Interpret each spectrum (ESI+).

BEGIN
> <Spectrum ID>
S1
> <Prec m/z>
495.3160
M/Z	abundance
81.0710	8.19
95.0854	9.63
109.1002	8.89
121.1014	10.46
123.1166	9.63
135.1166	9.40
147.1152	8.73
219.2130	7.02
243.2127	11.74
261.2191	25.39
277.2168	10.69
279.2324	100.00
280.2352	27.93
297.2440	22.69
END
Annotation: Fragments with one fitting formula: 135.1166 C10H15+, 123.1166 C9H15+, 121.1014 C9H13+, 109.1002 C8H13+, 95.0854 C7H11+. Elutes at 4.7 min.

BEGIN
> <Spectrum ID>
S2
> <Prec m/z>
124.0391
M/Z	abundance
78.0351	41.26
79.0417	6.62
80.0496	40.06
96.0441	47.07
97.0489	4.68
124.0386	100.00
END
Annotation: Likely nicotinic acid, O=C(O)c1cccnc1 (C6H5NO2, [M+H]+). Likely class: Pyridines and derivatives. Confidence 0.88. Elutes at 0.3 min.
Fragment ions: 124.0386 precursor | 96.0441 C5H6NO+ loss of CO | 80.0496 C5H6N+ loss of CO2 | 79.0417 C5H5N+•
Ranked candidates for C6H5NO2 [M+H]+: nicotinic acid, O=C(O)c1cccnc1 0.88 | not listed 0.12

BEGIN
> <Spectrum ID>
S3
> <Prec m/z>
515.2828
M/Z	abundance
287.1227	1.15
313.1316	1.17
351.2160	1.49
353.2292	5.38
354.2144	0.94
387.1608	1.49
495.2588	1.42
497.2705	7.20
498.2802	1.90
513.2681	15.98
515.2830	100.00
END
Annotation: Ranked ion formulas (unconfirmed): C25H40N4NaO6+ 0.14. Mass differences fit H2O to 497.2705, C6H10O5 to 353.2292. Elutes at 4.5 min.

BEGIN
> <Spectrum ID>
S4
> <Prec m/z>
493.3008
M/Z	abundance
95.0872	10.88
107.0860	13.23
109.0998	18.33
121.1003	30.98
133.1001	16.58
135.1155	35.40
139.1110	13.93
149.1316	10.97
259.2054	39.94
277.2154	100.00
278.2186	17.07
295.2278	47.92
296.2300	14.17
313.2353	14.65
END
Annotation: Mass differences fit C6H12O6 to 313.2353. Fragments with one fitting formula: 149.1316 C11H17+, 133.1001 C10H13+, 121.1003 C9H13+, 107.0860 C8H11+. Elutes at 4.6 min.

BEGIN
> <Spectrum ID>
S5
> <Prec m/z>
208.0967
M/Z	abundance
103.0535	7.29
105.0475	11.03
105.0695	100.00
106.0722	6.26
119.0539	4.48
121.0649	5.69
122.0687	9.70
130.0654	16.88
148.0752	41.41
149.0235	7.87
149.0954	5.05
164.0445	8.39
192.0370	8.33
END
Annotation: Likely formula C11H13NO3 ([M+H]+, ion C11H14NO3+). Confidence 0.87. Elutes at 3.7 min.
Fragment ions: 149.0954 C10H13O+ loss of CHNO2 | 149.0235 C8H5O3+ loss of C3H9N | 148.0752 C9H10NO+ loss of C2H4O2 | 130.0654 C9H8N+ loss of C2H6O3 | 121.0649 C8H9O+ loss of C3H5NO2 | 105.0695 C8H9+ loss of C3H5NO3 | 103.0535 C8H7+ loss of C3H7NO3
Ranked candidates for C11H13NO3 [M+H]+: methyl 2-oxo-2-(2-phenylethylamino)acetate, COC(=O)C(=O)NCCc1ccccc1 0.22 | 3-oxo-3-(2-phenylethylamino)propanoic acid, O=C(O)CC(=O)NCCc1ccccc1 (in silico) 0.14 | not listed 0.64

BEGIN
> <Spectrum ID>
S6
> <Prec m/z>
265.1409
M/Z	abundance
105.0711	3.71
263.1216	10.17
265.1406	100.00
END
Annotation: Ion formula C13H22NaO4+; adduct and structure open. Another ion of the same compound would help confirm this. Elutes at 3.5 min.

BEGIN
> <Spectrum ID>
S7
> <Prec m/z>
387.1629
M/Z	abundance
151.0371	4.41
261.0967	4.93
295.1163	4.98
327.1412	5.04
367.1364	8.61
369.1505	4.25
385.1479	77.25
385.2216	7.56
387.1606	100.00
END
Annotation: Likely formula C16H28O9 ([M+Na]+, ion C16H28NaO9+). Elutes at 4.0 min.

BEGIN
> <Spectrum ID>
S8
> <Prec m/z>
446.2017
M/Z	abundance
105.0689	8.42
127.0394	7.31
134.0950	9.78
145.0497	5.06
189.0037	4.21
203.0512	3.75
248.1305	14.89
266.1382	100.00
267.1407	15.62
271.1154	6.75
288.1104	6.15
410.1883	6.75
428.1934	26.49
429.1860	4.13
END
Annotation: Mass differences fit C6H12O6 to 266.1382. Fragments with one fitting formula: 127.0394 C6H7O3+, 105.0689 C8H9+. Elutes at 0.6 min.

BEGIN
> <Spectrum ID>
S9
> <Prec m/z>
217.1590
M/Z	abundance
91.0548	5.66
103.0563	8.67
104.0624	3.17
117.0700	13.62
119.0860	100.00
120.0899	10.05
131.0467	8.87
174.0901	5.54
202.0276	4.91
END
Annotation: Likely ar-Turmerone, CC(C)=CC(=O)CC(C)c1ccc(C)cc1 (C15H20O, [M+H]+). Likely class: Prenol lipids. Confidence 0.79. Elutes at 7.2 min.
Fragment ions: 119.0860 C9H11+ (piece *C(C)c1ccc(C)cc1) | 117.0700 C9H9+ loss of C6H12O | 91.0548 C7H7+ benzyl/tropylium
Ranked candidates for C15H20O [M+H]+: ar-Turmerone, CC(C)=CC(=O)CC(C)c1ccc(C)cc1 0.79 | not listed 0.21

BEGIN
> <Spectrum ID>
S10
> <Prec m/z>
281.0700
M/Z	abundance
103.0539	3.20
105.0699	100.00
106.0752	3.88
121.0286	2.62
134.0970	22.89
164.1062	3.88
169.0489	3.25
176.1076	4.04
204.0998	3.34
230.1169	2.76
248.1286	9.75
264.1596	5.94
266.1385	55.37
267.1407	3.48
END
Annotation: Fragments with one fitting formula: 134.0970 C9H12N+, 105.0699 C8H9+. Elutes at 0.6 min.

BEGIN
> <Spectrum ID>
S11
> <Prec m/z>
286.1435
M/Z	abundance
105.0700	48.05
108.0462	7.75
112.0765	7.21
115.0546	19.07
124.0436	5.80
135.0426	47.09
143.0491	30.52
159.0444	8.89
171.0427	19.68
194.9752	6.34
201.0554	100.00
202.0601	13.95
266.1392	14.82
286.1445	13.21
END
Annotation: Fragments with one fitting formula: 115.0546 C9H7+, 105.0700 C8H9+. Elutes at 1.0 min.

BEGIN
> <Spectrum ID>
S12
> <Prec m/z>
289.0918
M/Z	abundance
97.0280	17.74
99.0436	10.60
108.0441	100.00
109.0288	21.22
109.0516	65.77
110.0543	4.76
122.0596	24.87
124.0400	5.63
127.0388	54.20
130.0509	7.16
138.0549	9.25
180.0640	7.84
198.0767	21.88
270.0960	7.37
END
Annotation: Ion formula C12H17O8+; adduct and structure open. A better scan would help confirm this. Much of the strong signal is not assigned to this ion. Elutes at 0.4 min.

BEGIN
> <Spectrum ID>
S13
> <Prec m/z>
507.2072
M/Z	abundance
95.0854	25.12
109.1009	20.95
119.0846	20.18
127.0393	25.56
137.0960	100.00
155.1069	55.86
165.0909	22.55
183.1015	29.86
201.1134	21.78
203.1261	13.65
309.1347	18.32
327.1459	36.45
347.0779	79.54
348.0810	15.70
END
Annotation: Best ion formula, uncertain: C22H35O13+. Confidence 0.54. Elutes at 3.8 min.
Fragment ions: 183.1015 C10H15O3+ | 165.0909 C10H13O2+ | 155.1069 C9H15O2+ | 137.0960 C9H13O+ | 127.0393 C6H7O3+ | 119.0846 C9H11+ | 109.1009 C8H13+ | 95.0854 C7H11+

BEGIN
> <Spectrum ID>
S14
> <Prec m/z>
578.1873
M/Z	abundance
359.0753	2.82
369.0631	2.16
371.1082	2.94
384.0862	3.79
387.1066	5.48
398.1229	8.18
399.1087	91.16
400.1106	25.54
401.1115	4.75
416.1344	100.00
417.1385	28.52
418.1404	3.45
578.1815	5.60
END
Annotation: Likely formula C27H31NO13 ([M+H]+, ion C27H32NO13+). Confidence 0.70. Elutes at 3.7 min.
Fragment ions: 578.1815 precursor | 416.1344 C21H22NO8+ loss of C6H10O5 | 398.1229 C21H20NO7+ loss of C6H12O6 | 387.1066 C20H19O8+ loss of C7H13NO5

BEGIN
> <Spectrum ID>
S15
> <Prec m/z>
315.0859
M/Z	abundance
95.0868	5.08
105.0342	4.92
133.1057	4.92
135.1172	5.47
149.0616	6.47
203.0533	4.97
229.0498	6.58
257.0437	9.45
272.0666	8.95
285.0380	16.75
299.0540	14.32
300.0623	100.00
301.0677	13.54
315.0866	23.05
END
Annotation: Likely Jaranol, COc1cc(O)c2c(=O)c(OC)c(-c3ccc(O)cc3)oc2c1 or a close isomer (C17H14O6, [M+H]+). Likely class: Flavonoids. Confidence 0.81. Elutes at 6.0 min.
Fragment ions: 315.0866 precursor | 300.0623 C16H12O6+• | 299.0540 C16H11O6+ loss of CH4 | 285.0380 C15H9O6+ loss of C2H6 | 257.0437 C14H9O5+ loss of C3H6O | 229.0498 C13H9O4+ loss of C4H6O2 | 105.0342 C7H5O+
Ranked candidates for C17H14O6 [M+H]+: Jaranol, COc1cc(O)c2c(=O)c(OC)c(-c3ccc(O)cc3)oc2c1 0.18 | 7,4'-Dihydroxy-3,6-dimethoxyflavone, COc1cc2c(=O)c(OC)c(-c3ccc(O)cc3)oc2cc1O 0.04 | Ermanin, COc1ccc(-c2oc3cc(O)cc(O)c3c(=O)c2OC)cc1 0.04 | COc1cc2oc(-c3ccc(O)cc3)c(OC)c(=O)c2cc1O (in silico) 0.04 | not listed 0.70

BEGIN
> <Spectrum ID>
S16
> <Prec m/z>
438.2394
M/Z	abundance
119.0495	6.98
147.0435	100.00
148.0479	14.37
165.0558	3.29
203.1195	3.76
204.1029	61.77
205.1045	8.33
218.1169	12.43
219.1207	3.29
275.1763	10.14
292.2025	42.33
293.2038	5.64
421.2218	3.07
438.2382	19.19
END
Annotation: Likely Dicoumaroyl Spermidine, O=C(C=Cc1ccc(O)cc1)NCCCCNCCCNC(=O)C=Cc1ccc(O)cc1 (C25H31N3O4, [M+H]+). Confidence 0.78. Elutes at 3.8 min.
Fragment ions: 438.2382 precursor | 275.1763 C16H23N2O2+ loss of C9H9NO2 | 218.1169 C13H16NO2+ (piece *CCCCNC(=O)C=Cc1ccc(O)cc1) | 147.0435 C9H7O2+ coumaroyl acylium | 119.0495 C8H7O+ (piece *C=Cc1ccc(O)cc1)
Ranked candidates for C25H31N3O4 [M+H]+: Dicoumaroyl Spermidine, O=C(C=Cc1ccc(O)cc1)NCCCCNCCCNC(=O)C=Cc1ccc(O)cc1 0.78 | O=C1CC(c2ccc(O)cc2)NCCCN(C(=O)C=Cc2ccc(O)cc2)CCCCN1 0.07 | not listed 0.15

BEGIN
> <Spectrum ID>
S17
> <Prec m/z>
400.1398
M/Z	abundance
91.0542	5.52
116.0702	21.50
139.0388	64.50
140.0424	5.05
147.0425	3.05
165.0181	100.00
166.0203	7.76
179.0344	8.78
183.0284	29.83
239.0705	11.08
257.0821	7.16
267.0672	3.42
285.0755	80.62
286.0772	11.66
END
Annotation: Likely formula C21H21NO7 ([M+H]+, ion C21H22NO7+). Likely class: Flavonoids. Confidence 0.88. Elutes at 3.8 min.
Fragment ions: 285.0755 C16H13O5+ loss of C5H9NO2 | 239.0705 C15H11O3+ loss of C6H11NO4 | 183.0284 C8H7O5+ | 179.0344 C9H7O4+ | 165.0181 C8H5O4+ | 139.0388 C7H7O3+ | 116.0702 C5H10NO2+ | 91.0542 C7H7+

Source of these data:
Source given for the study: food metagenome
Mass spectrometer: maXis
Preparation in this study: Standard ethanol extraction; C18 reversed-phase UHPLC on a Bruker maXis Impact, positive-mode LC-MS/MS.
Run details: extract: ethanol; method: C18 RP-UHPLC, positive mode, maXis Impact
Project: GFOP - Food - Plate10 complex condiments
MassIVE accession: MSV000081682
